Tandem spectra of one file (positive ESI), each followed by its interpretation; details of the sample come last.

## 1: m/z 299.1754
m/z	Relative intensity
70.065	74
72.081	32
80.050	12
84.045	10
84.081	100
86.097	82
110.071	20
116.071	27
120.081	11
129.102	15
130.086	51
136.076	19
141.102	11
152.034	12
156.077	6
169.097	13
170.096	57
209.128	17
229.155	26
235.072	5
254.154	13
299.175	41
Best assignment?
Neutral losses: CH3NO to 254.154. Peaks explained: 86.097 C5H12N+, 84.081 C5H10N+. Ion formula probably C18H23N2O2+. Observed at 70 s.

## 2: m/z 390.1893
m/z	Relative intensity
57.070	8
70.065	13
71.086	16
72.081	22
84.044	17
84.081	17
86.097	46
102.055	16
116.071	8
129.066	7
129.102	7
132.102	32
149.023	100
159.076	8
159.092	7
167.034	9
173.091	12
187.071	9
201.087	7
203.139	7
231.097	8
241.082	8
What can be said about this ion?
Assigned ions: 149.023 C8H5O3+, 132.102 C6H14NO2+, 86.097 C5H12N+. [M+H]+ of C16H27N3O8; a weak lead is Leu-Glu-Glu, CC(C)CC(N)C(=O)NC(CCC(=O)O)C(=O)NC(CCC(=O)O)C(=O)O or something close to it. Observed at 72 s.
Candidates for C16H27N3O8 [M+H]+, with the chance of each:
- Leu-Glu-Glu, CC(C)CC(N)C(=O)NC(CCC(=O)O)C(=O)NC(CCC(=O)O)C(=O)O 10%
- Glu-Leu-Glu, CC(C)CC(NC(=O)C(N)CCC(=O)O)C(=O)NC(CCC(=O)O)C(=O)O 3%
- Ile-Glu-Glu, CCC(C)C(N)C(=O)NC(CCC(=O)O)C(=O)NC(CCC(=O)O)C(=O)O 3%
- something else 84%

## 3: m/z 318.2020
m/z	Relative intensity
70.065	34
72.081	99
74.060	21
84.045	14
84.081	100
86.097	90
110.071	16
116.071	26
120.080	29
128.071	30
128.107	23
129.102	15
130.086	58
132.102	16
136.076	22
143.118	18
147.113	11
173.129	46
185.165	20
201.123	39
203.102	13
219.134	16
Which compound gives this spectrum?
Ion C14H28N3O5+, likely [M+H]+ of C14H27N3O5; structure open. A better scan would help confirm this. Observed at 72 s.

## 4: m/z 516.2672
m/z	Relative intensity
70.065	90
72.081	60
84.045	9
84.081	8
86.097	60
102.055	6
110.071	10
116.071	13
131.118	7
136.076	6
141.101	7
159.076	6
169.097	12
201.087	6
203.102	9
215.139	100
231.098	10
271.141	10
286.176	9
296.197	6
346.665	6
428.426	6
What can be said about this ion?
Small ions: 136.076 C8H10NO+, 116.071 C5H10NO2+, 102.055 C4H8NO2+, 86.097 C5H12N+, 84.081 C5H10N+, 84.045 C4H6NO+, 72.081 C4H10N+, 70.065 C4H8N+. Observed at 75 s.

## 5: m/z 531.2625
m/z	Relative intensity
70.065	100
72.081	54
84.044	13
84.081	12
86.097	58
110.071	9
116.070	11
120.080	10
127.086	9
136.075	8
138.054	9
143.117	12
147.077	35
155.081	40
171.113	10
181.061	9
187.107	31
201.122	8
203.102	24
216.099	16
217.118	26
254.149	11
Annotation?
Small ions: 120.080 C8H10N+, 116.070 C5H10NO2+, 86.097 C5H12N+, 84.081 C5H10N+, 84.044 C4H6NO+, 72.081 C4H10N+, 70.065 C4H8N+. Observed at 76 s.

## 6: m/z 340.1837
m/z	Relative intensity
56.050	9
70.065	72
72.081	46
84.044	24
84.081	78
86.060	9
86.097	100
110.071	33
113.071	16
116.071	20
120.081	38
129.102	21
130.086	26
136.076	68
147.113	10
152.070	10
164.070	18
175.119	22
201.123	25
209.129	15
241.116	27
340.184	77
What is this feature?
Small ions: 120.081 C8H10N+, 116.071 C5H10NO2+, 113.071 C5H9N2O+, 86.097 C5H12N+, 84.081 C5H10N+, 84.044 C4H6NO+, 72.081 C4H10N+, 70.065 C4H8N+. Observed at 76 s.

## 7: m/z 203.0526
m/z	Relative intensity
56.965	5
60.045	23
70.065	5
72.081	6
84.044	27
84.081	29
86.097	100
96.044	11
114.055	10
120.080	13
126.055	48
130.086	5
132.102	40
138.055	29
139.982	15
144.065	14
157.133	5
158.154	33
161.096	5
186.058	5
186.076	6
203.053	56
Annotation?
Small ions: 84.044 C4H6NO+, 60.045 C2H6NO+. Observed at 76 s.

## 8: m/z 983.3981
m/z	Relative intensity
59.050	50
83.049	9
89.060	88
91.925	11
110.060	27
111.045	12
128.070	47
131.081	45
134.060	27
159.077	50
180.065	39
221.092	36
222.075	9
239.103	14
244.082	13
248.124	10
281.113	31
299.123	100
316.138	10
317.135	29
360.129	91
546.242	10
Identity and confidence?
Small ions: 131.081 C5H11N2O2+, 111.045 C6H7O2+, 89.060 C4H9O2+, 59.050 C3H7O+. Observed at 79 s.

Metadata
Sample origin: Mus musculus
Mass spectrometer: Q Exactive
Study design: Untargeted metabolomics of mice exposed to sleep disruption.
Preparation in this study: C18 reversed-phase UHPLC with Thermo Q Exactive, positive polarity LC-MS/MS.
Run details: treatment: sleep disruption (group not specified); method: C18 reversed-phase UHPLC, positive mode, Q Exactive; strain: C57BL/6N
Study: ONR MouseStudy
Repository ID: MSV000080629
